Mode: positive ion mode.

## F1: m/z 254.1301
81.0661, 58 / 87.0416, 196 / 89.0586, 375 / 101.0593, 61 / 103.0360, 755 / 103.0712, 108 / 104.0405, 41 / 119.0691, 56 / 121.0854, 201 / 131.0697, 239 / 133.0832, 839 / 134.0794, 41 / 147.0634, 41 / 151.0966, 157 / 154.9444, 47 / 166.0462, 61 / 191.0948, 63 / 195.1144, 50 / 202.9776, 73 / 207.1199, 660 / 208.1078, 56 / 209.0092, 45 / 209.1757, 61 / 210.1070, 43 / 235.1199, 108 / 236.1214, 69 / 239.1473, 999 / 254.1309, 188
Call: No formula scored well. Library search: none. Retention time: 112 s.

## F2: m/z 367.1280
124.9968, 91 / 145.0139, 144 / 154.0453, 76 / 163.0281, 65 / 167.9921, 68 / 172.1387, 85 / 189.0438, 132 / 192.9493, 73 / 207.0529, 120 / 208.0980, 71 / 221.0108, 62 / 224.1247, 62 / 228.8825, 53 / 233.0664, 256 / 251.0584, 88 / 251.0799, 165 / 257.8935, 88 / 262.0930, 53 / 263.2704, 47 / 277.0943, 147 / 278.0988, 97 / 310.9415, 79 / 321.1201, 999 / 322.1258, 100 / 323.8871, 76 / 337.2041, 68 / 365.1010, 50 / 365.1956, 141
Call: Losses from the precursor: CH2O2 to 321.1201. C20H19N2O5+; most likely C20H18N2O5 as [M+H]+. No structure assigned. This scan alone may not settle the call. Retention time: 128 s.

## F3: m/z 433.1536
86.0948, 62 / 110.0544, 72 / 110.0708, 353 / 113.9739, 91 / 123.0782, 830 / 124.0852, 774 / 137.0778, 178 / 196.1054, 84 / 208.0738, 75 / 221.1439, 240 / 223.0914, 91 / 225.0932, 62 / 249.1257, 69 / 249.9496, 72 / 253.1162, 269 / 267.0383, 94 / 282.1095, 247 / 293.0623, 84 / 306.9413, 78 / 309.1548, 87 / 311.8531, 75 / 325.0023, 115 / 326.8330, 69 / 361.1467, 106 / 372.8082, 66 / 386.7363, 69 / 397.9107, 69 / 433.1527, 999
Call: By mass alone: 86.0948 C5H12N+. Candidate ion formulas, none certain: C20H25N4O5S+ (86% of fragment height). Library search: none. Retention time: 114 s.

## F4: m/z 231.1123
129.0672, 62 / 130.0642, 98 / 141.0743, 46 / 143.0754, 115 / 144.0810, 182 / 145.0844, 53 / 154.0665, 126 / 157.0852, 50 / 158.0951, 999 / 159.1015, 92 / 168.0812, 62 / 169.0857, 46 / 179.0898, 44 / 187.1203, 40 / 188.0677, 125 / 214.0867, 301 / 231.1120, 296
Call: [M+H]+ of C13H14N2O2, probably Tetrahydroharman-3-carboxylic acid, CC1NC(C(=O)O)Cc2c1[nH]c1ccccc21. Likely class: Harmala alkaloids. This scan alone may not settle the call. Retention time: 131 s.
Structure candidates for C13H14N2O2 [M+H]+, most likely first: Tetrahydroharman-3-carboxylic acid, CC1NC(C(=O)O)Cc2c1[nH]c1ccccc21: 0.80; other: 0.20

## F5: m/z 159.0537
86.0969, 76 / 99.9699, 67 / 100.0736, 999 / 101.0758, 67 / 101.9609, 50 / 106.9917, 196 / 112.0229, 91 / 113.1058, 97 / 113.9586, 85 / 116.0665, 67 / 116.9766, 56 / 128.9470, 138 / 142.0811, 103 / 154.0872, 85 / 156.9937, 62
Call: No formula scored well. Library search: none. Retention time: 52 s.

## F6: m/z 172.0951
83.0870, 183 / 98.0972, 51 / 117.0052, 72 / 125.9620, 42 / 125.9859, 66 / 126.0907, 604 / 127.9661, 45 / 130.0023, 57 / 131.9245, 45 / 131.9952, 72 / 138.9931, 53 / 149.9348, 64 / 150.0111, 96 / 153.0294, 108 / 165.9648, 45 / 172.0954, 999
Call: Composition C8H14NO3+; not identified further. This scan alone may not settle the call. Retention time: 135 s.

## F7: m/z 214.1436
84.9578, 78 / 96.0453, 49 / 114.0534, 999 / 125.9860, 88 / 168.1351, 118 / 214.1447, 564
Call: Candidate ion formulas, none certain: C11H20NO3+ (40% of fragment height). The first would be C11H19NO3 as [M+H]+. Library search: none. Retention time: 63 s.

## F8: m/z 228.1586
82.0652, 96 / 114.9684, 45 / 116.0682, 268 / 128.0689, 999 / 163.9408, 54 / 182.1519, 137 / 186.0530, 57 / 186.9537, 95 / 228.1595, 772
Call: Losses from the precursor: CH2O2 to 182.1519. By mass alone: 82.0652 C5H8N+. Candidate ion formulas, none certain: C12H22NO3+ (42% of fragment height). The first would be C12H21NO3 as [M+H]+. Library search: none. Retention time: 115 s.

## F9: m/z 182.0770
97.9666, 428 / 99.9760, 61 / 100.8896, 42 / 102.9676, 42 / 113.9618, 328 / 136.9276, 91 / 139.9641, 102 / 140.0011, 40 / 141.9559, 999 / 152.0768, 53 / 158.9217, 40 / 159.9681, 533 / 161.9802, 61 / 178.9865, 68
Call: Reads as inorganic or metal-containing ion. Retention time: 84 s.

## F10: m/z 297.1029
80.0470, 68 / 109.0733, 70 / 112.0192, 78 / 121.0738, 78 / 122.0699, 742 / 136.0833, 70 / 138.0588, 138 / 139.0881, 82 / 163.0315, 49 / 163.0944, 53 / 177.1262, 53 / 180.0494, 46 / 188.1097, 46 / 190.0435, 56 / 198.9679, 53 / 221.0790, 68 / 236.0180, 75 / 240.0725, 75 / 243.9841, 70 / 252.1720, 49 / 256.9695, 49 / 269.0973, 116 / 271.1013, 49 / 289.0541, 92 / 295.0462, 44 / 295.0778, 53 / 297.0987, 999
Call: Best ion formula, uncertain: C12H17N4O3S+. This scan alone may not settle the call. Retention time: 37 s.

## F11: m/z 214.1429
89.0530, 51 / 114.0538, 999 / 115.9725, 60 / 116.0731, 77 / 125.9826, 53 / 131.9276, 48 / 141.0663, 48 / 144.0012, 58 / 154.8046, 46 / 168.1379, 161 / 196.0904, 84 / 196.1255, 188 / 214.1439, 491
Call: C11H20NO3+; most likely C11H19NO3 as [M+H]+. No structure assigned. This scan alone may not settle the call. Retention time: 58 s.

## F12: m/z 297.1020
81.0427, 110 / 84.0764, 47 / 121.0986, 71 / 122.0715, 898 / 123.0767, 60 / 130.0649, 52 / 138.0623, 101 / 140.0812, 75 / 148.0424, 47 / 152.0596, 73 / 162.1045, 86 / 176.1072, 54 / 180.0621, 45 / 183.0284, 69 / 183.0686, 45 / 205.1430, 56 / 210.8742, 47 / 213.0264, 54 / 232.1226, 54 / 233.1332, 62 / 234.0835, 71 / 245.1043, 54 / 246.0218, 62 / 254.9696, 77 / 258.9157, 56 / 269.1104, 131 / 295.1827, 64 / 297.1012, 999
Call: Best ion formula, uncertain: C12H17N4O3S+. This scan alone may not settle the call. Retention time: 38 s.

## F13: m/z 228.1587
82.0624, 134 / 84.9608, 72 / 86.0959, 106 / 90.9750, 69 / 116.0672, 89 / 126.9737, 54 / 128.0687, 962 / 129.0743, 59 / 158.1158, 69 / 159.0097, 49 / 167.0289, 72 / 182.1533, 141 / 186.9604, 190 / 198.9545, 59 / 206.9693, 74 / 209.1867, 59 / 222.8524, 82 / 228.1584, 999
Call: Best ion formula, uncertain: C12H22NO3+. Retention time: 115 s.

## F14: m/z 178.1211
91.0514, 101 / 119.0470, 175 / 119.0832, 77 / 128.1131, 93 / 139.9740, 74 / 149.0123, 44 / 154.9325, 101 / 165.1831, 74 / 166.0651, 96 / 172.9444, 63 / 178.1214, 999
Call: Losses from the precursor: C3H9N to 119.0470. Composition C11H16NO+; not identified further. This scan alone may not settle the call. Retention time: 116 s.

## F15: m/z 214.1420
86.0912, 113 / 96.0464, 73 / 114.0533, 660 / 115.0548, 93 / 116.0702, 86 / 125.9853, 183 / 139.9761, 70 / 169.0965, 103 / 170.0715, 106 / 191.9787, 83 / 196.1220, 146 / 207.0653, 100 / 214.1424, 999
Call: Composition C11H20NO3+; not identified further. This scan alone may not settle the call. Retention time: 57 s.

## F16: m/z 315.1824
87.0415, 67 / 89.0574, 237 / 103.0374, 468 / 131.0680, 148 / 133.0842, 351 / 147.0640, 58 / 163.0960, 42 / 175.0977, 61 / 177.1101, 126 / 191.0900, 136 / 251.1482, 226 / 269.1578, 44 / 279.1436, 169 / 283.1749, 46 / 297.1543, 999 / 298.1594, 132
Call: Likely magnesium adduct ion: MgC15H31O3S+. Retention time: 130 s.

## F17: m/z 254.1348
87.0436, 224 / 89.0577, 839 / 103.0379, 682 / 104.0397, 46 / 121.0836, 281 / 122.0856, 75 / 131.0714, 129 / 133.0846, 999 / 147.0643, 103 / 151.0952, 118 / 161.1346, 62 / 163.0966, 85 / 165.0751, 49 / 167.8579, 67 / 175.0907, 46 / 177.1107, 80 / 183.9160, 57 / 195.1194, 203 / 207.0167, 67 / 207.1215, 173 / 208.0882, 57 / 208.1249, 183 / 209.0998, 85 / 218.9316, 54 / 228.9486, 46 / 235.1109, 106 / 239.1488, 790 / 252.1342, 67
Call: C11H21NNaO4+; most likely C11H21NO4 as [M+Na]+. No structure assigned. This ion alone may not settle the call. Retention time: 107 s.

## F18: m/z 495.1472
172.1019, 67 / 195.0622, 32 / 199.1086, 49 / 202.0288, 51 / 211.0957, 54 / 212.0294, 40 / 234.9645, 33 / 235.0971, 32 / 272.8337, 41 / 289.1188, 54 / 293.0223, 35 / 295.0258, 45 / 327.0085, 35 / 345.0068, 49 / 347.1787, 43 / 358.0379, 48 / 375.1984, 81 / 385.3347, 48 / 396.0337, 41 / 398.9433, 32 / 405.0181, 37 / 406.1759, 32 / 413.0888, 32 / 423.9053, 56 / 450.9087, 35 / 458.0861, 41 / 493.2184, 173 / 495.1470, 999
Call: Best ion formula, uncertain: C19H28KN4O9+. This ion alone may not settle the call. Retention time: 138 s.

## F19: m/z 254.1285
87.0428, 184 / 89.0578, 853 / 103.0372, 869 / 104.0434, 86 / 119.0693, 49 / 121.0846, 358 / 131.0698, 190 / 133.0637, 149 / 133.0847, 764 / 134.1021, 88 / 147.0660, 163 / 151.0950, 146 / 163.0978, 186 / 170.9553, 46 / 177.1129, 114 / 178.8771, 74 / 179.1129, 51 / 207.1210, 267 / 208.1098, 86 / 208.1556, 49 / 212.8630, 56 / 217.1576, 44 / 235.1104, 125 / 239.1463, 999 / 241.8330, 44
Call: No formula scored well. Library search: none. Retention time: 109 s.

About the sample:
Source: Homo sapiens
Instrument: maXis
Study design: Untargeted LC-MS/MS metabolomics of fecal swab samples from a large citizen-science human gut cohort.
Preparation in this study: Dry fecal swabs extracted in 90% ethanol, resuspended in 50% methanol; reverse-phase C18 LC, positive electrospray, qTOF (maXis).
Material: feces
Clinical group: unhealthy (not otherwise specified)
Extract: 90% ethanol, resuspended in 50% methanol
Dataset: AmericanGut3K dataset
